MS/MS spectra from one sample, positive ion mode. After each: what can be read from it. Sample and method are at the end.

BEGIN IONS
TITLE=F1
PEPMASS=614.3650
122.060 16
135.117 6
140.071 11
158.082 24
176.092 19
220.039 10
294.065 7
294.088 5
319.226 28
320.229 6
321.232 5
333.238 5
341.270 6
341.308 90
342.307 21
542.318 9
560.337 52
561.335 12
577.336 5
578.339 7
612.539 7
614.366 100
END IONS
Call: Small ions: 140.071 C7H10NO2+, 135.117 C10H15+. It comes off at 500 s.

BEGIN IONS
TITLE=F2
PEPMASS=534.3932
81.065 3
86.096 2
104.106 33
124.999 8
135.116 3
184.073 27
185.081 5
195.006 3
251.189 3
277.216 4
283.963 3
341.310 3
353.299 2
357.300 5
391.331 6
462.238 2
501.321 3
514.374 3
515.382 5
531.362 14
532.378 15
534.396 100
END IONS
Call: Small ions: 104.106 C5H14NO+, 86.096 C5H12N+. Possible markers: 104.106 (choline). It comes off at 501 s.

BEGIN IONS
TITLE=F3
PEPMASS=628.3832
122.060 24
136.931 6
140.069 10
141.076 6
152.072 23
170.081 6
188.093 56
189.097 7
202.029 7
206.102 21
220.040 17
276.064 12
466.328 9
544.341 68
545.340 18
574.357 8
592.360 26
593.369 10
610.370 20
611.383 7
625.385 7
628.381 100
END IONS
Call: Neutral losses: H2O to 610.370, 2 H2O to 592.360, C6H10O5 to 466.328. It comes off at 501 s.

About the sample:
Sample origin: Mus musculus
Mass spectrometer: maXis
Method: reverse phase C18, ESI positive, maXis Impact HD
Health: obese no IgA
Material: feces
Strain: C57Bl/6
Genotype: Iga knockout
Time: 11 months
Extract: ethanol-water (9:1)
Treatment: high-fat diet
Antibiotics: none
Study: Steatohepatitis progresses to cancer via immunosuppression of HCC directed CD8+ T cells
